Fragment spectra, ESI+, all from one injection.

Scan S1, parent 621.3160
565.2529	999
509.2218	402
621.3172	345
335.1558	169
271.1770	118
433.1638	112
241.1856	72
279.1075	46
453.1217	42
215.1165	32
Ion C33H51O7P2+, likely [M+H]+ of C33H50O7P2; structure open. Class: Benzene and substituted derivatives. A better scan would help confirm this. Retention time: 3213 s.
Peak assignments: 621.3172 = precursor; 565.2529 = C29H43O7P2+; 335.1558 = C15H29O4P2+
Candidates for C33H50O7P2 [M+H]+, with the chance of each: CC(C)(C)c1ccc(OP2OCC3(CO2)COP(=O)(Oc2ccc(C(C)(C)C)cc2C(C)(C)C)OC3)c(C(C)(C)C)c1, p=0.29; CC(C)(C)c1ccc(OP2(=O)OCC3(CO2)COP(=O)(c2ccc(C(C)(C)C)cc2C(C)(C)C)OC3)c(C(C)(C)C)c1 (in silico), p=0.03; not listed, p=0.68

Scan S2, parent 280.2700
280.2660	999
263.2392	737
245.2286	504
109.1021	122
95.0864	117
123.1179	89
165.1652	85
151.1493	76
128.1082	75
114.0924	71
Not annotated. Retention time: 3195 s.

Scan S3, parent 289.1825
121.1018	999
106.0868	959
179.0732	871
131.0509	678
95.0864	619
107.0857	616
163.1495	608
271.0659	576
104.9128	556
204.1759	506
Ion formula probably C18H25O3+. Retention time: 3500 s.

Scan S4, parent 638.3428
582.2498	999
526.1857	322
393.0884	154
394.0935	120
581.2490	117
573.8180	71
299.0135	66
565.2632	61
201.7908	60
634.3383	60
Ion formula probably C33H54NO7P2+. This ion alone may not settle the call. Some main peaks are unassigned, so the spectrum may be mixed. Retention time: 3213 s.

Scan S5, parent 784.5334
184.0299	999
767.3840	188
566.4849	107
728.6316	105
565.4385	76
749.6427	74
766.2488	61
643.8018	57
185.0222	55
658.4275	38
Ion formula probably C48H70N3O6+. This ion alone may not settle the call. Retention time: 3380 s.

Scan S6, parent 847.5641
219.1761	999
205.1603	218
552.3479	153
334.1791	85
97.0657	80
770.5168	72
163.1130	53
By mass alone: 163.1130 C11H15O+, 97.0657 C6H9O+. Retention time: 3324 s.

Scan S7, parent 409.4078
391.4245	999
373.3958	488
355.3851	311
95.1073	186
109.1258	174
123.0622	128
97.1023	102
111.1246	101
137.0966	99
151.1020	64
Ion formula probably C27H53O2+. A better scan would help confirm this. Retention time: 3488 s.

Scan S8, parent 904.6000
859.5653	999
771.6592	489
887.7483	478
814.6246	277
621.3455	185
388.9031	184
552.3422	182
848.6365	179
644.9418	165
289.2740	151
Ion formula probably C47H87NO13P+. Retention time: 3191 s.

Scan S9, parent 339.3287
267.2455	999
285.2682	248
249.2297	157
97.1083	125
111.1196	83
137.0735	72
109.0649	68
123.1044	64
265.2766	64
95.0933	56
The ion is C22H43O2+. A better scan would help confirm this. Some main peaks are unassigned, so the spectrum may be mixed. Retention time: 3245 s.

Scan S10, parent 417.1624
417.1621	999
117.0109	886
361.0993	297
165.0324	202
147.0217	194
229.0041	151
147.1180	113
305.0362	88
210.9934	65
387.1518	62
[M+H]+ of C19H30O6P2; a weak lead is CC(C)(C)c1ccc(OP2OCC3(COP(O)OC3)CO2)c(C(C)(C)C)c1 or something close to it. Retention time: 3458 s.
Peak assignments: 417.1621 = precursor; 387.1518 = C18H29O5P2+; 361.0993 = C15H23O6P2+; 305.0362 = C11H15O6P2+; 229.0041 = C5H11O6P2+; 210.9934 = C5H9O5P2+; 147.1180 = C11H15+; 147.0217 = C5H8O3P+
Candidates for C19H30O6P2 [M+H]+, with the chance of each: CC(C)(C)c1ccc(OP2OCC3(COP(O)OC3)CO2)c(C(C)(C)C)c1, p=0.35; CC(C)(C)c1cccc(C(C)(C)C)c1OP1OCC2(COP(O)OC2)CO1 (in silico), p=0.03; not listed, p=0.62

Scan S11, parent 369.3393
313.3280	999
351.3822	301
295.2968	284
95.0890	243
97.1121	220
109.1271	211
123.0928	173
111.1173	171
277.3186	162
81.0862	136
The ion is C23H45O3+. A better scan would help confirm this. Some main peaks are unassigned, so the spectrum may be mixed. Retention time: 3177 s.

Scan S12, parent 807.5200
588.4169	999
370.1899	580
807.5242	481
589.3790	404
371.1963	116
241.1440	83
Ion formula probably C48H69N3NaO6+. The selected precursor is its M+1 isotope peak. Retention time: 3432 s.

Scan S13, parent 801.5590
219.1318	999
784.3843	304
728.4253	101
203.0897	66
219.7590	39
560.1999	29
Ion formula probably C48H73N4O6+. This ion alone may not settle the call. Retention time: 3345 s.

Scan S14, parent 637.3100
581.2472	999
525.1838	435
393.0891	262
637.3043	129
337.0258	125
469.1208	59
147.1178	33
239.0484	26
Ranked ion formulas (unconfirmed): C33H51O8P2+ (score 0.21, explains 100%). Losses from the precursor: C4H8 to 581.2472. Retention time: 3241 s.

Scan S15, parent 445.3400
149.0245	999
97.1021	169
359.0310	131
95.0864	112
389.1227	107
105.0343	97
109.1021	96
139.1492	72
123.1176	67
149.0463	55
By mass alone: 139.1492 C10H19+, 123.1176 C9H15+, 109.1021 C8H13+, 97.1021 C7H13+, 95.0864 C7H11+. Retention time: 3306 s.

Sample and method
Source: Mus musculus
Acquired on: LTQ Orbitrap Velos
Preparation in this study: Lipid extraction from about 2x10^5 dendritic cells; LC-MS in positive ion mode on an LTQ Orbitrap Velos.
This injection: time: 24 h; method: lipidomics, positive mode, LTQ Orbitrap Velos; material: dendritic cells; treatment: West Nile virus wild type (WNV-NY)
Title: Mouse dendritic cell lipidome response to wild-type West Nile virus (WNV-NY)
